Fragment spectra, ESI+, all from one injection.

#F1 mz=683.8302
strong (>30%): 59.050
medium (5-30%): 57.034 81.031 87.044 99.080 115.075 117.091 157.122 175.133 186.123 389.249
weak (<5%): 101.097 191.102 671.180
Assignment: Small ions: 157.122 C9H17O2+, 117.091 C6H13O2+, 115.075 C6H11O2+, 99.080 C6H11O+, 87.044 C4H7O2+, 59.050 C3H7O+, 57.034 C3H5O+. tR 11.7 min.

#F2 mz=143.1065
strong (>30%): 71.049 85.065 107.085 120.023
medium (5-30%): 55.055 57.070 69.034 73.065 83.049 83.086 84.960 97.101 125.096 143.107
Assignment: Likely formula C8H14O2 ([M+H]+, ion C8H15O2+). (p = 0.88). tR 0.7 min.
Peak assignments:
143.107: C8H15O2+ precursor
125.096: C8H13O+
107.085: C8H11+
97.101: C7H13+
85.065: C5H9O+
83.086: C6H11+
83.049: C5H7O+
73.065: C4H9O+
71.049: C4H7O+
69.034: C4H5O+
57.070: C4H9+
55.055: C4H7+

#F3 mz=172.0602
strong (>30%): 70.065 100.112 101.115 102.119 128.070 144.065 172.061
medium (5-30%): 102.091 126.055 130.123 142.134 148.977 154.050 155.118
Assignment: Composition C7H10NO4+; not identified further. A better scan would help confirm this. tR 2.5 min.

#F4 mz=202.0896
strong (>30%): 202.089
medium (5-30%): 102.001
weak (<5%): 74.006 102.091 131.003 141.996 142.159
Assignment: Best ion formula, uncertain: C9H16NO2S+. (p = 0.68). tR 3.8 min.
Peak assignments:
202.089: C9H16NO2S+ precursor
102.001: C3H4NOS+
74.006: C2H4NS+

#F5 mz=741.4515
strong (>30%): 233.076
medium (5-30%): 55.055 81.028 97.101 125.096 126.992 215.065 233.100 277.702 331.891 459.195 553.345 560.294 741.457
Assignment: Small ions: 125.096 C8H13O+, 97.101 C7H13+. tR 8.9 min.

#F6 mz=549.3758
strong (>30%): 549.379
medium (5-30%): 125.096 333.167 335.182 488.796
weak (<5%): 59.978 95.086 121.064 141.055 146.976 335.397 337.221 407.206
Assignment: Tentative formulas, best first: C30H54NaO7+ (score 0.54, explains 63%). Top candidate: [M+Na]+ of C30H54O7. Under C30H54NaO7+: main product ions: 337.221 C16H33O7+, 335.182 C17H28NaO5+, 333.167 C17H26NaO5+, 141.055 C7H9O3+, 125.096 C8H13O+, 121.064 C8H9O+, 95.086 C7H11+. tR 4.6 min.

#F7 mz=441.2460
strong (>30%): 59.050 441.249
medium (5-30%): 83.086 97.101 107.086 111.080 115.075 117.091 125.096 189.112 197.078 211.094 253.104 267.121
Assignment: Small ions: 125.096 C8H13O+, 117.091 C6H13O2+, 115.075 C6H11O2+, 111.080 C7H11O+, 107.086 C8H11+, 97.101 C7H13+, 83.086 C6H11+, 59.050 C3H7O+. Tentative formulas, best first: C21H38NaO8+ (score 0.17, explains 84%). tR 4.3 min.

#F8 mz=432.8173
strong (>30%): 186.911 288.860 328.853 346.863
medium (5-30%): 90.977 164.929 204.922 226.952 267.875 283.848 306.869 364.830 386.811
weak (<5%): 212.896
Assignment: Likely inorganic or metal-containing ion. (p = 0.65). tR 0.3 min.

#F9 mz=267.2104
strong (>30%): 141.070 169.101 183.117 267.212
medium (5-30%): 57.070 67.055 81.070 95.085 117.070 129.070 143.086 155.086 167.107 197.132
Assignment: Tentative formulas, best first: C20H27+ (score 0.88, explains 95%). Under C20H27+: main product ions: 197.132 C15H17+, 183.117 C14H15+, 169.101 C13H13+, 155.086 C12H11+, 143.086 C11H11+, 141.070 C11H9+, 129.070 C10H9+, 117.070 C9H9+, 95.085 C7H11+, 81.070 C6H9+, 67.055 C5H7+, 57.070 C4H9+. tR 6.5 min.

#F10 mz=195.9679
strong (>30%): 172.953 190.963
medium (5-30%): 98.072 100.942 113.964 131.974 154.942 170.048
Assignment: Likely inorganic or metal-containing ion. (p = 0.80). tR 0.8 min.

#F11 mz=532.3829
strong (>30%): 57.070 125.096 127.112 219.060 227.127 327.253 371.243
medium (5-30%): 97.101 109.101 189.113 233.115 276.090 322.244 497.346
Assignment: Best ion formula, uncertain: C28H54NO8+. tR 8.3 min.
Peak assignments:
497.346: C28H49O7+
371.243: C20H35O6+
327.253: C19H35O4+
227.127: C12H19O4+
189.113: C9H17O4+
127.112: C8H15O+
125.096: C8H13O+
109.101: C8H13+
97.101: C7H13+
57.070: C4H9+

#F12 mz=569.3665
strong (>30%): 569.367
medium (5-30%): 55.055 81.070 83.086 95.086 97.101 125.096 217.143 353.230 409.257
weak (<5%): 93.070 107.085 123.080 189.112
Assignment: Small ions: 125.096 C8H13O+, 123.080 C8H11O+, 107.085 C8H11+, 97.101 C7H13+, 95.086 C7H11+, 93.070 C7H9+, 83.086 C6H11+, 81.070 C6H9+. tR 5.0 min.

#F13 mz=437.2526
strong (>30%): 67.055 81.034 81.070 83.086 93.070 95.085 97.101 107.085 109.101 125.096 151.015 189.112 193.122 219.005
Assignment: Small ions: 125.096 C8H13O+, 109.101 C8H13+, 107.085 C8H11+, 97.101 C7H13+, 95.085 C7H11+, 93.070 C7H9+, 83.086 C6H11+, 81.070 C6H9+, 81.034 C5H5O+, 67.055 C5H7+. tR 6.3 min.

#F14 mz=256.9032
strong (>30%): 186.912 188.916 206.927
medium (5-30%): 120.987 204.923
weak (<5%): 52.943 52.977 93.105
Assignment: Likely inorganic or metal-containing ion. (p = 0.65). tR 0.3 min.

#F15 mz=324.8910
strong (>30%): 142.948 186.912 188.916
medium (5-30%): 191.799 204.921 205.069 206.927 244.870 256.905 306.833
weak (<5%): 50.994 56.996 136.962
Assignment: Likely inorganic or metal-containing ion. (p = 0.65). tR 0.3 min.

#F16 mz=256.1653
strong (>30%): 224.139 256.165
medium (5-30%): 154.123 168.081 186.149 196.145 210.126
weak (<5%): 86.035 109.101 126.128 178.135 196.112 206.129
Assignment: Likely formula C12H21N3O3 ([M+H]+, ion C12H22N3O3+). (p = 0.74). tR 3.2 min.
Peak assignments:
256.165: C12H22N3O3+ precursor
224.139: C11H18N3O2+
196.145: C10H18N3O+
186.149: C10H20NO2+
154.123: C9H16NO+
126.128: C8H16N+

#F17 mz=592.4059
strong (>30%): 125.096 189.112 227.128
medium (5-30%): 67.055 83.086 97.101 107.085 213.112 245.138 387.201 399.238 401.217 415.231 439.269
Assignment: Best ion formula, uncertain: C30H58NO10+. (p = 0.58). tR 5.2 min.
Peak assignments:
245.138: C12H21O5+
227.128: C12H19O4+
213.112: C11H17O4+
189.112: C9H17O4+
125.096: C8H13O+
107.085: C8H11+
97.101: C7H13+
83.086: C6H11+
67.055: C5H7+

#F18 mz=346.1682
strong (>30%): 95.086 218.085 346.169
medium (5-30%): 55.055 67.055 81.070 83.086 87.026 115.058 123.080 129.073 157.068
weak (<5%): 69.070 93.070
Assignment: Tentative formulas, best first: C16H28NO5S+ (score 0.86, explains 96%). Top candidate: [M+H]+ of C16H27NO5S. Under C16H28NO5S+: assigned ions: 218.085 C9H16NO3S+, 157.068 C8H13OS+, 129.073 C7H13S+, 123.080 C8H11O+, 115.058 C6H11S+, 95.086 C7H11+, 93.070 C7H9+, 87.026 C4H7S+, 83.086 C6H11+, 81.070 C6H9+, 69.070 C5H9+, 67.055 C5H7+, 55.055 C4H7+. tR 4.7 min.

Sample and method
Source given for the study: environmental samples
Instrument: Q Exactive
Preparation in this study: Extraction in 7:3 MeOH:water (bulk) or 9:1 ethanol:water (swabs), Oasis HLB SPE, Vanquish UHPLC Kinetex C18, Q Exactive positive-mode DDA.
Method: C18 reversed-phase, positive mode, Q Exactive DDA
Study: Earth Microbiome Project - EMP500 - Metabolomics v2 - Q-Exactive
